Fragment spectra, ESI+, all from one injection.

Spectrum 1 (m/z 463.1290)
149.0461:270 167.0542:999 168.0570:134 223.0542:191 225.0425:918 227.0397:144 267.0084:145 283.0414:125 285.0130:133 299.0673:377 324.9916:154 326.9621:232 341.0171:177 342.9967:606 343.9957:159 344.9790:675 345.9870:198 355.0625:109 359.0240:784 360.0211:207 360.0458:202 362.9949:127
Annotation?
Likely siloxane background ion. Observed at 460 s.

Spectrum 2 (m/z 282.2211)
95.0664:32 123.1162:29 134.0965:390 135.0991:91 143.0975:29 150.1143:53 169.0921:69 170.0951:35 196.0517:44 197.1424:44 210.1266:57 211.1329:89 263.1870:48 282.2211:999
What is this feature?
C20H28N+; most likely C20H27N as [M+H]+. No structure assigned. Likely class: Benzene and substituted derivatives. This scan alone may not settle the call. Observed at 456 s.
Structure candidates for C20H27N [M+H]+, most likely first: N-phenyl-4-(2,4,4-trimethylpentan-2-yl)aniline, CC(C)(C)CC(C)(C)c1ccc(Nc2ccccc2)cc1, p=0.29 | DBDPA, CC(C)(C)c1ccc(Nc2ccc(C(C)(C)C)cc2)cc1, p=0.03 | not listed, p=0.68
Peak assignments: 282.2211 precursor | 210.1266 C15H16N+ (C5H12 lost) | 134.0965 C9H12N+ | 123.1162 C9H15+

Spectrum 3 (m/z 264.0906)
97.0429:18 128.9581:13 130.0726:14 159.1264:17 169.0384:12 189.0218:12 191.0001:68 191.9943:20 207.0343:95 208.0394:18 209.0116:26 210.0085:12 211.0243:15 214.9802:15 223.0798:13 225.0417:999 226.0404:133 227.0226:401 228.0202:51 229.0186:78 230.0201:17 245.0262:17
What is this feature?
Likely siloxane background ion. Observed at 306 s.

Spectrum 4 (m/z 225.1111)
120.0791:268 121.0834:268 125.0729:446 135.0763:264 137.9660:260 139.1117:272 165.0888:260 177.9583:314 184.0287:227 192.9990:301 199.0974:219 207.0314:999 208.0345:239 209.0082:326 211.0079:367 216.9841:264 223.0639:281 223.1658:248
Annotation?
Neutral losses: C3H2O3 to 139.1117. By mass alone: 139.1117 C9H15O+. Observed at 340 s.

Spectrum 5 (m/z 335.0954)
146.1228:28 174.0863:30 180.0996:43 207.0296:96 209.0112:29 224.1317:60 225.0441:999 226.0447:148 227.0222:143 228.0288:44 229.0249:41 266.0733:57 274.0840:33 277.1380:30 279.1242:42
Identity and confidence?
Likely siloxane background ion. Observed at 437 s.

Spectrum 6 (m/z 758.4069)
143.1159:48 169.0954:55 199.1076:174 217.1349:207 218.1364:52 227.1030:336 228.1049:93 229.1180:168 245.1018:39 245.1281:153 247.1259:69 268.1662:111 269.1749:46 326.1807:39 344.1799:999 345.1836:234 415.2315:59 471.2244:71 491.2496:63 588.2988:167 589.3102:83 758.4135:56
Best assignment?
C37H56N7O10+; most likely C37H55N7O10 as [M+H]+. No structure assigned. Likely class: Carboxylic acids and derivatives. Observed at 208 s.
Structure candidates for C37H55N7O10 [M+H]+, most likely first: CC(NC(=O)C(N)C(C)C)C(=O)N1CCCC1C(=O)NC(Cc1ccccc1)C(=O)N1CCCC1C(=O)NC(CCC(=O)O)C(=O)NC(C(=O)O)C(C)C (in silico), p=0.22 | not listed, p=0.78
Peak assignments: 758.4135 precursor | 589.3102 C31H45N2O9+ | 588.2988 C24H42N7O10+ | 491.2496 C24H35N4O7+ | 268.1662 C13H22N3O3+ | 245.1281 C14H17N2O2+ | 229.1180 C10H17N2O4+ | 199.1076 C9H15N2O3+

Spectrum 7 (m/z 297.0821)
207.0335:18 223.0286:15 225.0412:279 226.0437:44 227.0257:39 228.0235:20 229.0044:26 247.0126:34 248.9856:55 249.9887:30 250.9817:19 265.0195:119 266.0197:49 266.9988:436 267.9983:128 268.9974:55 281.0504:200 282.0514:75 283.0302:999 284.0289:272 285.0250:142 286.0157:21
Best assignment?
Likely metal adduct ion. This scan alone may not settle the call. Observed at 427 s.

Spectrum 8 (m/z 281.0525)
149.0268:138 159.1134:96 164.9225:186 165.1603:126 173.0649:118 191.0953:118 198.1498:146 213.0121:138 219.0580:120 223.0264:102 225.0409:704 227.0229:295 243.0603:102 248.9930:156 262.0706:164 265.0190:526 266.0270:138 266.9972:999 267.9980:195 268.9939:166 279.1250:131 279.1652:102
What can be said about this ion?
Likely siloxane background ion. Observed at 470 s.

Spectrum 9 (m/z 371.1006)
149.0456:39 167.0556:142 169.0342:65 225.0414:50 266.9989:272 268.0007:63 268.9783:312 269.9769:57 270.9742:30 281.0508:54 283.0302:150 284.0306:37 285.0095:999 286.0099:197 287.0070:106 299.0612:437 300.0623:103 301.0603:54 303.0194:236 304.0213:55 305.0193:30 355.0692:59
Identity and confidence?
Likely siloxane background ion. Observed at 462 s.

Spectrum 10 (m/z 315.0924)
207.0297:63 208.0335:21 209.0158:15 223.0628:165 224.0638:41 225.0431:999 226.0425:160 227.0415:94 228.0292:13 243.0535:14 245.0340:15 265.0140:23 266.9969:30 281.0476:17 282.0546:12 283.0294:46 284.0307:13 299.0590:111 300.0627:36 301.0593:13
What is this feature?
Likely siloxane background ion. Observed at 341 s.

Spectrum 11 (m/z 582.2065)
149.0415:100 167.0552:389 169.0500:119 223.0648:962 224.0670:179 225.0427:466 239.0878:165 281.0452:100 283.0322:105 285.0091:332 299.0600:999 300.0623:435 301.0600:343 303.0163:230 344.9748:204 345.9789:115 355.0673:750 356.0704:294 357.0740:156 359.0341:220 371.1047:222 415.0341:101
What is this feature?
Likely siloxane background ion. Observed at 463 s.

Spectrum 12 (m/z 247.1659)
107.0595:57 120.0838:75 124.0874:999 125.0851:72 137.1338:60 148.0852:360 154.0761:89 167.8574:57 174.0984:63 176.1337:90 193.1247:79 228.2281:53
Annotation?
Best ion formula, uncertain: C12H19N6+. The call may need more than this one scan. Observed at 433 s.
Peak assignments: 124.0874 C6H10N3+ | 107.0595 C6H7N2+

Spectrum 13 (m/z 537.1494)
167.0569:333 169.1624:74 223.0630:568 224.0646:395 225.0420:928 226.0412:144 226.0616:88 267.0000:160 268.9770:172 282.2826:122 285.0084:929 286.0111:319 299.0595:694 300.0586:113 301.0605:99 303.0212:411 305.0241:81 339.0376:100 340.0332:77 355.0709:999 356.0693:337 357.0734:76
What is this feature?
Likely siloxane background ion. Observed at 464 s.

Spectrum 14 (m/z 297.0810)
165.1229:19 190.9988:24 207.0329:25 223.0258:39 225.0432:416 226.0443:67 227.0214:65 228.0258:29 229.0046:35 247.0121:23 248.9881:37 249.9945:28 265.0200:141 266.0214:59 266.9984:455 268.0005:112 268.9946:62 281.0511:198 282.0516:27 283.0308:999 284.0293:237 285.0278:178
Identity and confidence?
Likely siloxane background ion. This scan alone may not settle the call. Observed at 341 s.

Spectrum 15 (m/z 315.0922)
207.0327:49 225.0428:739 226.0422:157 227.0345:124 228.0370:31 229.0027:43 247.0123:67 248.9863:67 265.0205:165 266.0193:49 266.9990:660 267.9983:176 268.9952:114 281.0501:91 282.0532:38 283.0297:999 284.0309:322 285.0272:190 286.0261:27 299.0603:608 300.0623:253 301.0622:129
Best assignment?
Likely siloxane background ion. Observed at 437 s.

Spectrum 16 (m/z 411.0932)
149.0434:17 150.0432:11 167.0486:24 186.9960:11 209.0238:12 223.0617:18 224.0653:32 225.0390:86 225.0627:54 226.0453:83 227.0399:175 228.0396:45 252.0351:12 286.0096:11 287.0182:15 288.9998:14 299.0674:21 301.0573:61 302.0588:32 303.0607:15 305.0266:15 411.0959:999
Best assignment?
Candidate ion formulas, none certain: C20H16FN4O3S+ (100% of fragment height). If C20H16FN4O3S+: assigned ions: 302.0588 C14H12N3O3S+, 287.0182 C15H8FO3S+, 228.0396 C11H6N3O3+, 227.0399 C8H8FN4OS+, 224.0653 C10H11FN3S+. Observed at 387 s.

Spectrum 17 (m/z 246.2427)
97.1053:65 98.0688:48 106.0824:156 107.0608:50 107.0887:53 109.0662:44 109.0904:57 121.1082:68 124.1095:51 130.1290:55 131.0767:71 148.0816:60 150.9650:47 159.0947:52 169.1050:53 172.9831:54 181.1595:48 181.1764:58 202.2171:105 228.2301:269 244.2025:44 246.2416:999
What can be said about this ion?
Best ion formula, uncertain: C14H32NO2+. Observed at 256 s.

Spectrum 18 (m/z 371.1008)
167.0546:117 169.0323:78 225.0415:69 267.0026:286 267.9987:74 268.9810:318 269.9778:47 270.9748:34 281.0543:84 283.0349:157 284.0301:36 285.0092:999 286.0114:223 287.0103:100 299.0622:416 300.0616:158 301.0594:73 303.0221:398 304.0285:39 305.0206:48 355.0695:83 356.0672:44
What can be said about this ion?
Likely siloxane background ion. Observed at 427 s.

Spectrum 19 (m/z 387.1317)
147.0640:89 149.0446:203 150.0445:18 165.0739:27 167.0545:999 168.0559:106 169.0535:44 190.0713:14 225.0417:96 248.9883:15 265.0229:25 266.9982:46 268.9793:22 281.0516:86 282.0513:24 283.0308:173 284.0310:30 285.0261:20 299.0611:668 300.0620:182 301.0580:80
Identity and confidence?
Likely siloxane background ion. Observed at 473 s.

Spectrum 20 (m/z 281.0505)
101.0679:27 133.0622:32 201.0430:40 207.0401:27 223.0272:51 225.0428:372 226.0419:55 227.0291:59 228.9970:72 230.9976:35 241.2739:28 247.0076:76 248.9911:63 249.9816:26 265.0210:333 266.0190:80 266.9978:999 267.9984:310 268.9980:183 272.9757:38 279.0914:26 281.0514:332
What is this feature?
Likely siloxane background ion. Observed at 437 s.

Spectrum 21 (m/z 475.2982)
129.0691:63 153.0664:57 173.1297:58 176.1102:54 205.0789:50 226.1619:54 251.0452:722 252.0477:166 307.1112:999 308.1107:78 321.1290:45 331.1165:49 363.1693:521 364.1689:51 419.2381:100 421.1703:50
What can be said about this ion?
Best ion formula, uncertain: C28H44O4P+. This scan alone may not settle the call. Observed at 424 s.

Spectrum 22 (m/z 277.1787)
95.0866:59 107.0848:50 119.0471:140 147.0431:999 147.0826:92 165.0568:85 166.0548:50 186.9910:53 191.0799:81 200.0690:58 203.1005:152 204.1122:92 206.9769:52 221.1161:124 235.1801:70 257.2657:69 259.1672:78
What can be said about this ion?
C17H25O3+; most likely C17H24O3 as [M+H]+. No structure assigned. Likely class: Cinnamic acids and derivatives. Observed at 346 s.
Structure candidates for C17H24O3 [M+H]+, most likely first: 2-ethylhexyl 3-(4-hydroxyphenyl)prop-2-enoate, CCCCC(CC)COC(=O)C=Cc1ccc(O)cc1, p=0.05 | 3-(4-octoxyphenyl)prop-2-enoic acid, CCCCCCCCOc1ccc(C=CC(=O)O)cc1, p=0.05 | not listed, p=0.90
Peak assignments: 221.1161 C13H17O3+ (C4H8 lost) | 147.0431 C9H7O2+ | 107.0848 C8H11+

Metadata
Acquired on: maXis
Run details: run type: blank; method: C18 reversed phase LC, maXis Q-TOF, ESI positive
Dataset: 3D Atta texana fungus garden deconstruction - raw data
